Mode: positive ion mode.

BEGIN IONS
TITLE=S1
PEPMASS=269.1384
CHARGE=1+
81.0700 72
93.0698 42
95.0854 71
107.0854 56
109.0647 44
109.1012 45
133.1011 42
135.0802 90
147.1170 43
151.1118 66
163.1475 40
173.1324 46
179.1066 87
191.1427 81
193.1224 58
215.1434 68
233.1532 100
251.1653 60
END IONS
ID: Best ion formula, uncertain: C14H21O5+. This ion alone may not settle the call. It comes off at 2.3 min.
Peak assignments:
  81.0700 C6H9+
  93.0698 C7H9+
  95.0854 C7H11+
  107.0854 C8H11+
  109.0647 C7H9O+
  109.1012 C8H13+
  135.0802 C9H11O+
  151.1118 C10H15O+
  163.1475 C12H19+
  173.1324 C13H17+
  179.1066 C11H15O2+
  191.1427 C13H19O+
  193.1224 C12H17O2+

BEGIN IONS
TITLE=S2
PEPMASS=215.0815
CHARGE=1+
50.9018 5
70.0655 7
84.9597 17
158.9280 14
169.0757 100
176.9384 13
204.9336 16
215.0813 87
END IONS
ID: Best ion formula, uncertain: C12H11N2O2+. It comes off at 2.2 min.
Possible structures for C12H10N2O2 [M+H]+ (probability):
  0.35 4,9-dihydro-3H-pyrido[3,4-b]indole-3-carboxylic acid, O=C(O)C1Cc2c([nH]c3ccccc23)C=N1
  0.65 not listed
Peak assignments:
  169.0757 C11H9N2+
  215.0813 C12H11N2O2+ (precursor)

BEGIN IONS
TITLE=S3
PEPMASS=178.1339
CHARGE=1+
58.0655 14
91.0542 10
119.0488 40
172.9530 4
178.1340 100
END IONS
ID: Best ion formula, uncertain: C10H16N3+. A better scan would help confirm this. It comes off at 2.2 min.

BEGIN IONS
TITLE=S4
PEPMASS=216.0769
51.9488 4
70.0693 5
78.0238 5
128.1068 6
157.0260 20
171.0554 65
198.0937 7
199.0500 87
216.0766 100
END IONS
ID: Ion C11H10N3O2+, likely [M+H]+ of C11H9N3O2; structure open. It comes off at 2.4 min.
Peak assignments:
  171.0554 C10H7N2O+
  199.0500 C11H7N2O2+
  216.0766 C11H10N3O2+ (precursor)

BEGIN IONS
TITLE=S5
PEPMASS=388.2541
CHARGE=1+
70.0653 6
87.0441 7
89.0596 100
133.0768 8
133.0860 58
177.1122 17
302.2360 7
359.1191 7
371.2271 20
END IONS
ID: [M+NH4]+ of C16H34O9, probably Octaethylene glycol, OCCOCCOCCOCCOCCOCCOCCOCCO. Class: Organooxygen compounds. It comes off at 2.5 min.
Possible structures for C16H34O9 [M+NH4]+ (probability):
  0.89 Octaethylene glycol, OCCOCCOCCOCCOCCOCCOCCOCCO
  0.11 not listed
Peak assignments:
  87.0441 C4H7O2+
  89.0596 C4H9O2+
  177.1122 C8H17O4+
  371.2271 C16H35O9+

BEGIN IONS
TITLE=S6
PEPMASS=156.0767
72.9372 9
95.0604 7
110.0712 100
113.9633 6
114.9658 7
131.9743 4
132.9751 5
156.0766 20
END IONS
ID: [M+H]+ of C6H9N3O2, probably histidine, NC(Cc1c[nH]cn1)C(=O)O. Class: Carboxylic acids and derivatives. It comes off at 2.3 min.
Possible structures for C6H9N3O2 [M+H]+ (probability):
  0.89 histidine, NC(Cc1c[nH]cn1)C(=O)O
  0.11 not listed
Peak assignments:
  95.0604 C5H7N2+
  110.0712 C5H8N3+ histidine immonium
  156.0766 C6H10N3O2+ (precursor)

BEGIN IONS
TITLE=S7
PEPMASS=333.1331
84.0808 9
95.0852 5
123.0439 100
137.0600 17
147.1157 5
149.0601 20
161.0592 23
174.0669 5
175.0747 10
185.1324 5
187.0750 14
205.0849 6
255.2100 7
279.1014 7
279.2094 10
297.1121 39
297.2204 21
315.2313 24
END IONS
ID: Ion C18H21O6+, likely [M+H]+ of C18H20O6; structure open. It comes off at 2.4 min.
Possible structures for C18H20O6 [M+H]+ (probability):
  0.09 OCC1C(Cc2ccc(O)c(O)c2)COC1c1ccc(O)c(O)c1 (in silico)
  0.06 OCC(=Cc1ccc(O)c(O)c1)C(CO)Cc1ccc(O)c(O)c1
  0.85 not listed
Peak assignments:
  95.0852 C7H11+
  123.0439 C7H7O2+
  137.0600 C8H9O2+
  149.0601 C9H9O2+
  161.0592 C10H9O2+
  175.0747 C11H11O2+
  185.1324 C14H17+
  187.0750 C12H11O2+
  205.0849 C12H13O3+
  279.1014 C18H15O3+
  297.1121 C18H17O4+

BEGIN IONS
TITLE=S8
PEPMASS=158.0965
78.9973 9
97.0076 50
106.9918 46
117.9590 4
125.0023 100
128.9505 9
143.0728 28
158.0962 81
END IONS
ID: The ion is C11H12N+. A better scan would help confirm this. Much of the strong signal is not assigned to this ion. It comes off at 2.2 min.

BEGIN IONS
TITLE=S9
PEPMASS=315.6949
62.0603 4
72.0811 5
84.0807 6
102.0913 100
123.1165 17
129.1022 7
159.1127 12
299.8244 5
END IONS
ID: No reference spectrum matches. Formula: undetermined. Low-mass fragments fit 102.0913 C5H12NO+, 84.0807 C5H10N+. It comes off at 2.2 min.

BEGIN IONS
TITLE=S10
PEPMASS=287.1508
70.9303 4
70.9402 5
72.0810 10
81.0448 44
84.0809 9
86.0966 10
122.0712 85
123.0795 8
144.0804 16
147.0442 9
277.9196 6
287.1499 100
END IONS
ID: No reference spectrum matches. Candidate ion formulas, none certain: C15H19N4O2+ 0.28. Low-mass fragments fit 144.0804 C10H10N+, 122.0712 C6H8N3+, 86.0966 C5H12N+, 84.0809 C5H10N+, 81.0448 C4H5N2+, 72.0810 C4H10N+. It comes off at 2.4 min.

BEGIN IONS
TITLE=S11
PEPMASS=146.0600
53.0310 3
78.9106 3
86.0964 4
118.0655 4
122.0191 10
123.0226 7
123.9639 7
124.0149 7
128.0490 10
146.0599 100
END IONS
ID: The ion is C9H8NO+. It comes off at 2.3 min.

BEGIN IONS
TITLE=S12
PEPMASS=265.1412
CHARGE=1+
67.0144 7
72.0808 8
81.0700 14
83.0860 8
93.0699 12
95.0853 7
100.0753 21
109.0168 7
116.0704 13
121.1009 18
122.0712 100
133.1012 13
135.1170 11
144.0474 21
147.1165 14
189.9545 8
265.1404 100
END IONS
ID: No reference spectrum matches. Formula: undetermined. Low-mass fragments fit 122.0712 C6H8N3+, 116.0704 C5H10NO2+, 100.0753 C5H10NO+, 95.0853 C7H11+, 93.0699 C7H9+, 83.0860 C6H11+, 81.0700 C6H9+, 72.0808 C4H10N+. It comes off at 2.4 min.

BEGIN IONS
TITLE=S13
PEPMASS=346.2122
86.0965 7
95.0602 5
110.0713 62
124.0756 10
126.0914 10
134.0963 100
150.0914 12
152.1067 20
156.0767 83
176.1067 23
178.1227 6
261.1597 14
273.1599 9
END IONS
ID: The ion is C19H28N3O3+. A better scan would help confirm this. It comes off at 2.5 min.
Peak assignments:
  86.0965 C5H12N+
  95.0602 C5H7N2+
  110.0713 C5H8N3+
  124.0756 C7H10NO+
  126.0914 C7H12NO+
  134.0963 C9H12N+
  150.0914 C9H12NO+
  152.1067 C9H14NO+
  156.0767 C6H10N3O2+
  176.1067 C11H14NO+
  178.1227 C11H16NO+
  261.1597 C15H21N2O2+
  273.1599 C16H21N2O2+

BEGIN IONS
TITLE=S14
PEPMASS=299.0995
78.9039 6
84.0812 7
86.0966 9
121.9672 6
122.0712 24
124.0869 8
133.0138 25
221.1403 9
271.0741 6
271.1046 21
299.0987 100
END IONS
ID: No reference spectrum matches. Candidate ion formulas, none certain: C12H19N4OS2+ 0.67. The first would be C12H18N4OS2 as [M+H]+. Under C12H19N4OS2+: fragments: 271.1046 C11H19N4S2+, 124.0869 C6H10N3+, 122.0712 C6H8N3+, 86.0966 C5H12N+, 84.0812 C5H10N+. Precursor loses CO to 271.1046. It comes off at 2.4 min.

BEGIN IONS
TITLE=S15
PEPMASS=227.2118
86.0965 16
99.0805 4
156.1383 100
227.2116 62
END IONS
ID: Ion C13H27N2O+, likely [M+H]+ of C13H26N2O; structure open. It comes off at 2.4 min.
Possible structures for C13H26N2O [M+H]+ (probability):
  0.14 CCCCCC(=O)NCCCN1CCCC1 (in silico)
  0.86 not listed
Peak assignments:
  86.0965 C5H12N+
  99.0805 C6H11O+
  156.1383 C9H18NO+
  227.2116 C13H27N2O+ (precursor)

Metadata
Source given for the study: environmental samples
Mass spectrometer: Q Exactive
Study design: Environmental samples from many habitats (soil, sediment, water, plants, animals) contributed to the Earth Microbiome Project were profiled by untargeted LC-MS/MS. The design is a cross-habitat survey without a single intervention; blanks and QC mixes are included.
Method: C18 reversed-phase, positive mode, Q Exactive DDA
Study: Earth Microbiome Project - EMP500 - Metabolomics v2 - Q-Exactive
